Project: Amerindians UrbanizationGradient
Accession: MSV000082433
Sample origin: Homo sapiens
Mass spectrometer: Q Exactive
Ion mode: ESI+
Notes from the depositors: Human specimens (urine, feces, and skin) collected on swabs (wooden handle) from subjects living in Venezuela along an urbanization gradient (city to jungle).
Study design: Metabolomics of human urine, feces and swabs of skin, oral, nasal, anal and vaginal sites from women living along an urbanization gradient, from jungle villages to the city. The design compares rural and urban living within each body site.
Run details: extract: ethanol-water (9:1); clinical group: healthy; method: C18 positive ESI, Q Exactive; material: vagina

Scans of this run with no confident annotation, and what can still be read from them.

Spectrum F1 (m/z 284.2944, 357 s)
57.0704 <0.07> (C4H9+)
60.0813 <0.01>
71.0859 <0.05> (C5H11+)
85.1013 <0.03> (C6H13+ loss of C12H25NO)
88.0759 <0.02> (C4H10NO+ loss of C14H28)
89.0598 <0.01>
95.0858 <0.01> (C7H11+ loss of C11H27NO)
102.0915 <0.01>
111.0805 <0.03> (C7H11O+ loss of C11H27N)
116.1070 <0.02> (C6H14NO+ loss of C12H24)
242.2599 <0.01>
242.2846 <0.26> (C16H36N+ loss of C2H2O)
243.2884 <0.09>
284.2947 <1.00> (C18H38NO+ precursor)
Assignment: [M+H]+ of C18H37NO; a weak lead is N-hexadecylacetamide, CCCCCCCCCCCCCCCCNC(C)=O or something close to it. Confidence 0.62.
Possible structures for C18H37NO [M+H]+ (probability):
N-hexadecylacetamide, CCCCCCCCCCCCCCCCNC(C)=O 0.62
not listed 0.38

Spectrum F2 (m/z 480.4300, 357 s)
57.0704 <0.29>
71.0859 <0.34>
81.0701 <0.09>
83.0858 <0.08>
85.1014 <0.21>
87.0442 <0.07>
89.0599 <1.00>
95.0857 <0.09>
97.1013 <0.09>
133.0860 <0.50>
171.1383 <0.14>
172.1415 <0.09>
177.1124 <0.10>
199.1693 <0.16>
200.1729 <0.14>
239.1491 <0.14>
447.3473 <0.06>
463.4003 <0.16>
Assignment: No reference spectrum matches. No formula scored well. Low-mass fragments fit 97.1013 C7H13+, 95.0857 C7H11+, 89.0599 C4H9O2+, 87.0442 C4H7O2+, 85.1014 C6H13+, 83.0858 C6H11+, 81.0701 C6H9+, 71.0859 C5H11+, 57.0704 C4H9+.

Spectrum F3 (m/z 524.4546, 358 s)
57.0704 <0.30> (C4H9+)
69.0702 <0.08> (C5H9+)
71.0859 <0.35> (C5H11+)
81.0701 <0.13> (C6H9+)
83.0858 <0.10> (C6H11+)
85.1014 <0.21> (C6H13+)
87.0442 <0.35> (C4H7O2+)
87.0918 <0.11>
89.0598 <1.00>
93.0700 <0.08> (C7H9+)
95.0856 <0.11> (C7H11+)
97.1014 <0.08> (C7H13+)
109.1012 <0.09> (C8H13+)
131.0703 <0.18> (C6H11O3+)
133.0860 <0.43>
175.0964 <0.12> (C8H15O4+)
177.1121 <0.14>
507.4272 <0.11> (C28H59O7+ loss of NH3)
Assignment: Tentative composition C28H62NO7+. Confidence 0.54.
Possible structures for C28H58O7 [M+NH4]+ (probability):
CCCCCCCCCCCCCCCCOCCOCCOCCOCCOCCOCCO 0.44
not listed 0.56

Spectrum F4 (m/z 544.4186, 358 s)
57.0704 <0.40> (C4H9+)
71.0859 <0.33> (C5H11+)
81.0701 <0.60> (C6H9+)
95.0492 <0.34> (C6H7O+)
95.0856 <0.61> (C7H11+)
97.0649 <0.26> (C6H9O+)
99.0442 <0.49> (C5H7O2+)
109.1014 <0.29> (C8H13+)
123.0805 <0.53>
165.0912 <0.41> (C10H13O2+)
179.1070 <0.38> (C11H15O2+)
183.1019 <0.29> (C10H15O3+)
207.1019 <1.00> (C12H15O3+)
225.1127 <0.65> (C12H17O4+)
243.1225 <0.26> (C12H19O5+)
267.2676 <0.25> (C18H35O+)
341.3056 <0.30> (C21H41O3+)
509.3839 <0.91> (C30H53O6+ loss of H2O + NH3)
Assignment: C30H58NO7+; most likely C30H54O7 as [M+NH4]+. No structure assigned. Confidence 0.83.

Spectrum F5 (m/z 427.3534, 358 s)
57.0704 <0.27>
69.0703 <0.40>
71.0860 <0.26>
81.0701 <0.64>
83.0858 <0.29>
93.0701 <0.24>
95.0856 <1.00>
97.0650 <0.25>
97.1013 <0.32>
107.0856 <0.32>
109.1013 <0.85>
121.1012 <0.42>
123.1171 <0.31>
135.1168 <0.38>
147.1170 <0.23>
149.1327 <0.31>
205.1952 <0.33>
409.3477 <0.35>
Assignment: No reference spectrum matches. No formula scored well. Low-mass fragments fit 149.1327 C11H17+, 147.1170 C11H15+, 135.1168 C10H15+, 123.1171 C9H15+, 109.1013 C8H13+, 107.0856 C8H11+, 97.1013 C7H13+, 97.0650 C6H9O+, 95.0856 C7H11+, 93.0701 C7H9+, 83.0858 C6H11+, 81.0701 C6H9+, 71.0860 C5H11+, 69.0703 C5H9+, 57.0704 C4H9+.

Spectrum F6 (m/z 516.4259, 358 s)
57.0704 <0.22> (C4H9+)
67.0546 <0.11> (C5H7+)
71.0859 <0.20> (C5H11+)
81.0701 <0.38> (C6H9+)
83.0858 <0.22> (C6H11+)
85.1013 <0.16> (C6H13+)
93.0700 <0.09> (C7H9+)
95.0857 <0.21> (C7H11+)
97.1013 <0.10> (C7H13+)
109.1013 <0.18> (C8H13+)
123.1169 <0.65> (C9H15+)
133.1012 <0.23>
151.1120 <0.09> (C10H15O+)
187.1331 <0.36> (C10H19O3+)
209.1177 <0.07> (C12H17O3+)
243.1592 <0.68> (C13H23O4+)
313.2733 <1.00> (C19H37O3+)
481.3894 <0.62> (C29H53O5+ loss of H2O + NH3)
Assignment: Tentative composition C29H58NO6+.

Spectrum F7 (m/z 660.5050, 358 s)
57.0704 <0.21> (C4H9+)
81.0701 <0.20> (C6H9+)
83.0857 <0.26> (C6H11+)
95.0856 <0.27> (C7H11+)
97.1013 <0.69> (C7H13+)
107.0856 <0.22> (C8H11+)
109.1013 <0.19> (C8H13+)
125.0962 <0.99>
171.1018 <0.21> (C9H15O3+)
189.1122 <1.00> (C9H17O4+)
227.1281 <0.78> (C12H19O4+)
245.1385 <0.25> (C12H21O5+)
313.2733 <0.56> (C19H37O3+)
369.2276 <0.73>
387.2383 <0.64> (C20H35O7+)
455.3736 <0.28> (C27H51O5+)
483.3683 <0.40> (C28H51O6+ loss of C8H19NO3)
625.4681 <0.32> (C36H65O8+ loss of H2O + NH3)
Assignment: Tentative composition C36H70NO9+.

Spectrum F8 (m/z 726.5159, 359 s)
57.0704 <0.06> (C4H9+)
67.0546 <0.06> (C5H7+)
81.0701 <0.09> (C6H9+)
83.0857 <0.07> (C6H11+)
93.0700 <0.08> (C7H9+)
95.0856 <0.15> (C7H11+)
97.1013 <0.12> (C7H13+)
107.0856 <0.10> (C8H11+)
125.0962 <0.16>
135.1169 <0.19> (C10H15+)
145.1014 <0.09> (C11H13+)
163.1119 <0.33> (C11H15O+)
181.1225 <0.08> (C11H17O2+)
189.1123 <0.11> (C9H17O4+)
227.1281 <1.00> (C12H19O4+)
453.2486 <0.22> (C24H37O8+)
483.3683 <0.16> (C28H51O6+)
521.3841 <0.13> (C31H53O6+)
Assignment: C40H72NO10+; most likely C40H68O10 as [M+NH4]+. No structure assigned. Confidence 0.81.

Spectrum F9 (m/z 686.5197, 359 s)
57.0704 <0.35> (C4H9+)
59.0497 <0.39> (C3H7O+)
67.0547 <0.29> (C5H7+)
69.0703 <0.33> (C5H9+)
71.0859 <0.30> (C5H11+)
81.0701 <0.67> (C6H9+)
83.0857 <0.45> (C6H11+)
95.0856 <0.63> (C7H11+)
97.1013 <0.79> (C7H13+)
99.0442 <0.37> (C5H7O2+)
107.0858 <0.46> (C8H11+)
109.1013 <0.40> (C8H13+)
121.1012 <0.32>
123.0806 <0.30>
125.0962 <1.00>
149.0965 <0.36> (C10H13O+)
189.1122 <0.76> (C9H17O4+)
227.1278 <0.85> (C12H19O4+)
Assignment: Tentative composition C38H72NO9+.

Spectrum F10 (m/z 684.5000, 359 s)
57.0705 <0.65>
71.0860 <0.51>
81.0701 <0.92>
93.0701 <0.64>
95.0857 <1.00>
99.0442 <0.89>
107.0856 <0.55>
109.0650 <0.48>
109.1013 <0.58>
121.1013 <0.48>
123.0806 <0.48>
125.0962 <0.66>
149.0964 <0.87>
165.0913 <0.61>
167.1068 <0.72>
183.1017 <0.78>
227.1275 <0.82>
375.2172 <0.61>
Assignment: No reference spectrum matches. Ranked ion formulas (unconfirmed): C45H66NO4+, score 0.18. Low-mass fragments fit 149.0964 C10H13O+, 109.1013 C8H13+, 109.0650 C7H9O+, 107.0856 C8H11+, 95.0857 C7H11+, 93.0701 C7H9+, 81.0701 C6H9+, 71.0860 C5H11+, 57.0705 C4H9+.

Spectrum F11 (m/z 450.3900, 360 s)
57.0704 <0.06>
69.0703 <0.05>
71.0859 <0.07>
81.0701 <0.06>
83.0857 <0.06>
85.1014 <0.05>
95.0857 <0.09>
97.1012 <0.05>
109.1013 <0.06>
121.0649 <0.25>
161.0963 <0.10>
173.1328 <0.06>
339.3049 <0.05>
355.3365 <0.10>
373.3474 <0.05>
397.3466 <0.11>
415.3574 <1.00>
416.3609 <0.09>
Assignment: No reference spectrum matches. No formula scored well. Low-mass fragments fit 173.1328 C13H17+, 109.1013 C8H13+, 97.1012 C7H13+, 95.0857 C7H11+, 83.0857 C6H11+, 81.0701 C6H9+, 71.0859 C5H11+, 57.0704 C4H9+.

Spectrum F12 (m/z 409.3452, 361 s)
57.0704 <0.29> (C4H9+)
67.0546 <0.26> (C5H7+)
69.0703 <0.38> (C5H9+)
81.0701 <0.53> (C6H9+)
83.0858 <0.33> (C6H11+)
95.0857 <0.74> (C7H11+)
97.1013 <0.35> (C7H13+)
109.1013 <0.51> (C8H13+)
121.1013 <0.37>
123.1169 <0.32> (C9H15+)
135.1169 <0.27> (C10H15+)
159.1171 <0.41> (C12H15+)
185.1326 <0.49> (C14H17+)
255.2109 <0.88> (C19H27+ loss of C10H18O)
323.2733 <0.41> (C24H35+ loss of C5H10O)
324.2810 <0.33> (C24H36+•)
391.3575 <0.48>
409.3473 <1.00> (C29H45O+ precursor)
Assignment: Tentative composition C29H45O+. This scan alone may not settle the call. Confidence 0.73.

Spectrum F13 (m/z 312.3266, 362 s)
55.0548 <0.01> (C4H7+)
57.0705 <0.09> (C4H9+)
67.0548 <0.02> (C5H7+)
69.0703 <0.06> (C5H9+)
71.0860 <0.05> (C5H11+)
73.0289 <0.07>
81.0702 <0.05> (C6H9+)
83.0858 <0.04> (C6H11+)
85.1011 <0.02> (C6H13+)
95.0855 <0.05> (C7H11+)
97.1010 <0.01> (C7H13+)
107.0857 <0.02> (C8H11+)
109.1012 <0.04> (C8H13+)
116.1072 <0.02> (C6H14NO+ loss of C14H28)
121.1014 <0.02>
125.0966 <0.02>
239.1503 <0.01>
312.3262 <1.00> (C20H42NO+ precursor)
Assignment: C20H42NO+; most likely C20H41NO as [M+H]+. No structure assigned. Confidence 0.83.

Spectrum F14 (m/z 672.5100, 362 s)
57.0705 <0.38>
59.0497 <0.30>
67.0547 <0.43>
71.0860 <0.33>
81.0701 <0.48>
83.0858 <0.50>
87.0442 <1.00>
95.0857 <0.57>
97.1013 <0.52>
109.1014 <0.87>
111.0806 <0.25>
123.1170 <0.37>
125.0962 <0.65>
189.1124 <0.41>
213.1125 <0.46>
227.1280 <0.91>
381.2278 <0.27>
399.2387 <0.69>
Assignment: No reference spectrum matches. No formula scored well. Low-mass fragments fit 123.1170 C9H15+, 111.0806 C7H11O+, 109.1014 C8H13+, 97.1013 C7H13+, 95.0857 C7H11+, 87.0442 C4H7O2+, 83.0858 C6H11+, 81.0701 C6H9+, 71.0860 C5H11+, 67.0547 C5H7+, 59.0497 C3H7O+, 57.0705 C4H9+.

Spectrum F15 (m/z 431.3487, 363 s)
57.0704 <0.17> (C4H9+)
69.0703 <0.18> (C5H9+)
71.0859 <0.19> (C5H11+)
81.0701 <0.24> (C6H9+)
83.0858 <0.13> (C6H11+)
85.1014 <0.17> (C6H13+)
95.0856 <0.24> (C7H11+)
97.1014 <0.13> (C7H13+)
107.0856 <0.12> (C8H11+)
109.1014 <0.13> (C8H13+)
119.0855 <0.14> (C9H11+)
121.1013 <0.11>
133.1012 <0.11>
135.1170 <0.15> (C10H15+)
159.1167 <0.11> (C12H15+)
395.3268 <0.12>
413.3385 <0.43>
431.3516 <1.00> (C28H47O3+ precursor)
Assignment: The ion is C28H47O3+. Confidence 0.99.

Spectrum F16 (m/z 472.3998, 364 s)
69.0704 <0.04> (C5H9+)
81.0703 <0.05> (C6H9+)
83.0494 <0.06> (C5H7O+)
83.0856 <0.04> (C6H11+)
93.0700 <0.09> (C7H9+)
95.0492 <1.00> (C6H7O+)
95.0855 <0.08> (C7H11+)
97.1012 <0.04> (C7H13+)
107.0856 <0.04>
109.1012 <0.05> (C8H13+)
111.0805 <0.57> (C7H11O+)
113.0599 <0.13> (C6H9O2+)
135.0805 <0.20> (C9H11O+)
153.0912 <0.68> (C9H13O2+)
154.0946 <0.04>
447.3493 <0.03>
Assignment: Tentative composition C27H54NO5+. This scan alone may not settle the call. Confidence 0.68.

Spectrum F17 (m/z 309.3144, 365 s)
55.0549 <0.05> (C4H7+)
57.0704 <0.18> (C4H9+)
67.0546 <0.09> (C5H7+)
69.0702 <0.11> (C5H9+)
71.0496 <0.30> (C4H7O+)
71.0859 <0.14> (C5H11+)
81.0702 <0.19> (C6H9+)
83.0857 <0.12> (C6H11+)
85.1014 <0.11> (C6H13+)
89.0598 <0.05>
95.0856 <0.25> (C7H11+)
97.1013 <0.11> (C7H13+)
109.1014 <0.14> (C8H13+)
111.1169 <0.05> (C8H15+ loss of C13H26O)
123.1169 <0.05> (C9H15+ loss of C12H26O)
151.0965 <0.03>
291.1955 <0.02>
309.3150 <1.00> (C21H41O+ precursor)
Assignment: Tentatively the lipid FOH 21:2 (C21H40O, [M+H]+). Confidence 0.52.

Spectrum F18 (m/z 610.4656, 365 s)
81.0702 <0.53> (C6H9+)
93.0700 <0.30> (C7H9+)
95.0856 <0.39> (C7H11+)
99.0442 <0.52> (C5H7O2+)
107.0857 <0.33> (C8H11+)
109.1014 <0.31> (C8H13+)
119.0854 <0.35> (C9H11+)
121.1014 <0.34>
145.1015 <0.26> (C11H13+)
149.0963 <0.79> (C10H13O+)
159.1175 <0.27> (C12H15+)
163.1117 <0.26> (C11H15O+)
165.0912 <0.28> (C10H13O2+)
167.1069 <0.68> (C10H15O2+)
183.1020 <0.55> (C10H15O3+)
195.1018 <0.58> (C11H15O3+)
275.1641 <0.38> (C17H23O3+)
293.1747 <1.00> (C17H25O4+)
Assignment: C35H64NO7+; most likely C35H60O7 as [M+NH4]+. No structure assigned. Confidence 0.75.
Possible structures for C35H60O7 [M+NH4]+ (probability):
CCCCCCCCCCCCC(O)C1CCC(C(O)CCCCC(=O)CC2CCCC(CC3=CC(C)OC3=O)O2)O1 0.20
CCCCCCCCCCCCC(O)C1CCC(C(O)CCCCCC(=O)C=CCCC(O)CC2=CC(C)OC2=O)O1 0.03
not listed 0.77

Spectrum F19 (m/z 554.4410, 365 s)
57.0705 <0.26> (C4H9+)
71.0859 <0.27> (C5H11+)
73.0287 <0.48> (C3H5O2+)
81.0702 <0.78> (C6H9+)
89.0599 <0.44>
95.0857 <0.35> (C7H11+)
99.0442 <0.27> (C5H7O2+)
101.0598 <0.29> (C5H9O2+)
107.0856 <0.22> (C8H11+)
109.1015 <0.29> (C8H13+)
121.1012 <0.31>
133.0862 <0.28>
149.0966 <0.32> (C10H13O+)
167.1069 <0.66> (C10H15O2+)
183.1016 <0.26> (C10H15O3+)
191.1065 <0.30> (C12H15O2+)
195.1016 <0.26> (C11H15O3+)
209.1174 <1.00> (C12H17O3+)
Assignment: Tentative composition C32H60NO6+. This ion alone may not settle the call. Confidence 0.63.

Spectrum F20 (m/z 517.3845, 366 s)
57.0704 <0.04> (C4H9+)
81.0702 <0.07> (C6H9+)
83.0857 <0.04> (C6H11+)
95.0857 <0.11> (C7H11+)
97.1014 <0.04> (C7H13+)
109.1013 <0.04>
235.1310 <0.04> (C12H20NaO3+)
261.1461 <1.00> (C14H22NaO3+)
262.1508 <0.03>
517.3873 <0.65> (C30H54NaO5+ precursor)
Assignment: C30H54NaO5+; most likely C30H54O5 as [M+Na]+. No structure assigned. This scan alone may not settle the call. Confidence 0.81.

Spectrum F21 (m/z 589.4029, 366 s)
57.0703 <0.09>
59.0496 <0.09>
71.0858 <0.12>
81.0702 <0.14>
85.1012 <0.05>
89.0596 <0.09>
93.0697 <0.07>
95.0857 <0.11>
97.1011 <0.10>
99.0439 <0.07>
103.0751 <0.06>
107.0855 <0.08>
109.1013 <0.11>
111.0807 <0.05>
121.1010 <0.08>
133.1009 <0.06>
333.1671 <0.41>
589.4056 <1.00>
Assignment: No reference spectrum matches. No formula scored well. Low-mass fragments fit 111.0807 C7H11O+, 109.1013 C8H13+, 107.0855 C8H11+, 97.1011 C7H13+, 95.0857 C7H11+, 93.0697 C7H9+, 89.0596 C4H9O2+, 85.1012 C6H13+, 81.0702 C6H9+, 71.0858 C5H11+, 59.0496 C3H7O+, 57.0703 C4H9+.

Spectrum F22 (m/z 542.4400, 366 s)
57.0705 <0.36> (C4H9+)
81.0702 <1.00> (C6H9+)
95.0492 <0.65> (C6H7O+)
95.0856 <0.57> (C7H11+)
97.0650 <0.46> (C6H9O+)
97.1014 <0.36> (C7H13+)
99.0441 <0.68> (C5H7O2+)
109.1015 <0.48> (C8H13+)
111.0805 <0.76> (C7H11O+)
121.1014 <0.38>
149.0961 <0.42> (C10H13O+)
177.0912 <0.36> (C11H13O2+)
191.1069 <0.39> (C12H15O2+)
195.1017 <0.39> (C11H15O3+)
209.1175 <0.63> (C12H17O3+)
223.0975 <0.45> (C12H15O4+)
251.1644 <0.42> (C15H23O3+)
507.4124 <0.38>
Assignment: Tentative composition C31H60NO6+. Confidence 0.51.

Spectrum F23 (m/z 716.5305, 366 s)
55.0548 <0.10> (C4H7+)
57.0704 <0.09> (C4H9+)
67.0547 <0.12> (C5H7+)
71.0860 <0.09> (C5H11+)
81.0702 <0.11> (C6H9+)
83.0858 <0.16> (C6H11+)
95.0857 <0.10> (C7H11+)
97.1013 <0.52> (C7H13+)
107.0857 <0.14> (C8H11+)
109.1014 <0.10> (C8H13+)
125.0962 <0.71>
153.0912 <0.09> (C9H13O2+)
171.1018 <0.14> (C9H15O3+)
189.1123 <0.59> (C9H17O4+)
227.1281 <1.00> (C12H19O4+)
397.2227 <0.36>
415.2333 <0.27> (C21H35O8+)
511.4002 <0.26> (C30H55O6+)
Assignment: Tentative composition C39H74NO10+.

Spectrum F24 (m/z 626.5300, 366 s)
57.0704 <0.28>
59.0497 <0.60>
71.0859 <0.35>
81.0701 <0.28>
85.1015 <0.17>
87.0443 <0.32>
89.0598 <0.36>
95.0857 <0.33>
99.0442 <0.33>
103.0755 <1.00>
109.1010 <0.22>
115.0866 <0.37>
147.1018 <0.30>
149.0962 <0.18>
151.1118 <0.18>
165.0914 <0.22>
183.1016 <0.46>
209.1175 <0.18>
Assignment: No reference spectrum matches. No formula scored well. Low-mass fragments fit 147.1018 C7H15O3+, 115.0866 C5H11N2O+, 109.1010 C8H13+, 95.0857 C7H11+, 89.0598 C4H9O2+, 87.0443 C4H7O2+, 85.1015 C6H13+, 81.0701 C6H9+, 71.0859 C5H11+, 59.0497 C3H7O+, 57.0704 C4H9+.

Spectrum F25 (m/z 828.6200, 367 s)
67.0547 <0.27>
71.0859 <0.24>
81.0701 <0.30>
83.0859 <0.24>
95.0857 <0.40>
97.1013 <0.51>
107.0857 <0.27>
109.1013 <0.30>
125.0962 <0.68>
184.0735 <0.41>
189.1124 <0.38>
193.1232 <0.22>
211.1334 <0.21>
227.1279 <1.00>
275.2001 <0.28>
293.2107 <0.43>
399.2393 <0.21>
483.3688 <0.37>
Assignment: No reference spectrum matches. No formula scored well. Low-mass fragments fit 109.1013 C8H13+, 107.0857 C8H11+, 97.1013 C7H13+, 95.0857 C7H11+, 83.0859 C6H11+, 81.0701 C6H9+, 71.0859 C5H11+, 67.0547 C5H7+.
